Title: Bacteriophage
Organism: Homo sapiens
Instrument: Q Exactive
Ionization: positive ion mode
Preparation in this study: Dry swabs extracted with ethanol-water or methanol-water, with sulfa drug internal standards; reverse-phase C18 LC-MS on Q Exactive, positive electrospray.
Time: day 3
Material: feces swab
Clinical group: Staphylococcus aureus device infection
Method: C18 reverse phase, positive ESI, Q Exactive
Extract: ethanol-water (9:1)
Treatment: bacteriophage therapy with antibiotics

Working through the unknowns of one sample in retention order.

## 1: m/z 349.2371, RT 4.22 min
67.055: 51 = C5H7+
71.086: 41 = C5H11+
81.070: 46 = C6H9+
93.070: 43 = C7H9+
95.086: 37 = C7H11+
99.081: 34 = C6H11O+
105.070: 42 = C8H9+
107.086: 39 = C8H11+
119.086: 36 = C9H11+
123.080: 52 = C8H11O+
133.101: 34 = C10H13+
145.101: 34 = C11H13+
147.092: 61
193.098: 36
235.109: 53
257.190: 61 = C18H25O+ loss of C3H8O3
275.201: 52 = C18H27O2+ loss of C3H6O2
349.238: 100 = C21H33O4+ (precursor)
Result: Best ion formula, uncertain: C21H33O4+.

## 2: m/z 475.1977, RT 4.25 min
100.076: 4
165.089: 44 = C8H14NaO2+
183.099: 25 = C8H16NaO3+
202.962: 7 = C4H4NaO6S+
220.973: 4
237.110: 4
265.105: 100 = C12H18NaO5+
345.062: 6 = C12H18NaO8S+ loss of C8H18O
363.072: 6 = C12H20NaO9S+ loss of C8H16
Result: Ion C20H36NaO9S+, likely [M+Na]+ of C20H36O9S; structure open.

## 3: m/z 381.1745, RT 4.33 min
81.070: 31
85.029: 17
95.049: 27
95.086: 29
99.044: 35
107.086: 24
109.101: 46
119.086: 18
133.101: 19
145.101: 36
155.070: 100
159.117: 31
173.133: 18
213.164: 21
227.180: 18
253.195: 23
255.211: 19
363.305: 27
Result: Fragments with one fitting formula: 173.133 C13H17+, 159.117 C12H15+, 155.070 C8H11O3+, 145.101 C11H13+, 133.101 C10H13+, 119.086 C9H11+, 109.101 C8H13+, 107.086 C8H11+, 99.044 C5H7O2+, 95.086 C7H11+, 95.049 C6H7O+, 85.029 C4H5O2+, 81.070 C6H9+.

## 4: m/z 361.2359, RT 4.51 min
79.054: 6 = C6H7+
81.070: 6 = C6H9+
93.070: 6 = C7H9+
95.086: 5 = C7H11+
99.044: 4 = C5H7O2+
105.034: 5 = C7H5O+
107.085: 6 = C8H11+
113.060: 6 = C6H9O2+
119.086: 5 = C9H11+
123.044: 16 = C7H7O2+
139.037: 17 = C5H8NaO3+
145.101: 5 = C11H13+
181.123: 7 = C11H17O2+ loss of C9H17NaO2
211.169: 5 = C13H23O2+ loss of C7H11NaO2
226.217: 14
285.149: 5
343.226: 9
361.236: 100 = C20H34NaO4+ (precursor)
Result: Ion C20H34NaO4+, likely [M+Na]+ of C20H34O4; structure open.

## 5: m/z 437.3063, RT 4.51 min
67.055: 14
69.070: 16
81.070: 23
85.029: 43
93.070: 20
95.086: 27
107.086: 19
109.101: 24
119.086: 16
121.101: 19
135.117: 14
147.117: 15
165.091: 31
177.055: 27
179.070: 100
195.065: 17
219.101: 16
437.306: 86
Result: Fragments with one fitting formula: 165.091 C10H13O2+, 147.117 C11H15+, 135.117 C10H15+, 121.101 C9H13+, 119.086 C9H11+, 109.101 C8H13+, 107.086 C8H11+, 95.086 C7H11+, 93.070 C7H9+, 85.029 C4H5O2+, 81.070 C6H9+, 69.070 C5H9+, 67.055 C5H7+. Formula candidates: C29H41O3+ (96% of fragment height). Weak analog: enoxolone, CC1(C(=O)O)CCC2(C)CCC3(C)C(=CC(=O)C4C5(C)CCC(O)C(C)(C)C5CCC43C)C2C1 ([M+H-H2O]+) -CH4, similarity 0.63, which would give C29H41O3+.

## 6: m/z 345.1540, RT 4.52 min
60.081: 10
71.050: 13 = C4H7O+
75.044: 11 = C3H7O2+
81.034: 13 = C5H5O+
85.029: 100 = C4H5O2+
86.032: 21
95.049: 20 = C6H7O+
99.044: 34 = C5H7O2+
109.028: 9 = C6H5O2+
111.044: 12 = C6H7O2+
113.060: 10 = C6H9O2+
125.060: 14 = C7H9O2+
127.075: 9 = C7H11O2+
139.039: 12 = C7H7O3+
141.055: 23 = C7H9O3+
155.070: 38 = C8H11O3+ loss of C8H14O5
226.217: 57
327.195: 8
Result: Best ion formula, uncertain: C16H25O8+. This spectrum alone may not be enough to confirm it.

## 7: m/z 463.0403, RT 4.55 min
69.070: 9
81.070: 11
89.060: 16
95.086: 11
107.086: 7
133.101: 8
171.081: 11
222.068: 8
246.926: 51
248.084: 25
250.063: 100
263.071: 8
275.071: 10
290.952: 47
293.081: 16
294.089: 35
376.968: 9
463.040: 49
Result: Fragments with one fitting formula: 133.101 C10H13+, 107.086 C8H11+, 95.086 C7H11+, 89.060 C4H9O2+, 81.070 C6H9+, 69.070 C5H9+.

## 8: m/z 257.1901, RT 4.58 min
59.050: 24 = C3H7O+ loss of C15H18
73.065: 8 = C4H9O+ loss of C14H16
81.034: 8 = C5H5O+ loss of C13H20
129.070: 11 = C10H9+ loss of C8H16O
131.086: 16 = C10H11+ loss of C8H14O
141.055: 38
145.101: 20 = C11H13+ loss of C7H12O
157.101: 11 = C12H13+ loss of C6H12O
159.117: 13 = C12H15+ loss of C6H10O
169.101: 13 = C13H13+ loss of C5H12O
171.117: 10 = C13H15+ loss of C5H10O
173.133: 14 = C13H17+ loss of C5H8O
183.117: 16 = C14H15+ loss of C4H10O
185.081: 8
187.112: 10 = C13H15O+ loss of C5H10
197.133: 9 = C15H17+ loss of C3H8O
239.180: 23 = C18H23+ loss of H2O
257.190: 100 = C18H25O+ (precursor)
Result: The ion is C18H25O+.
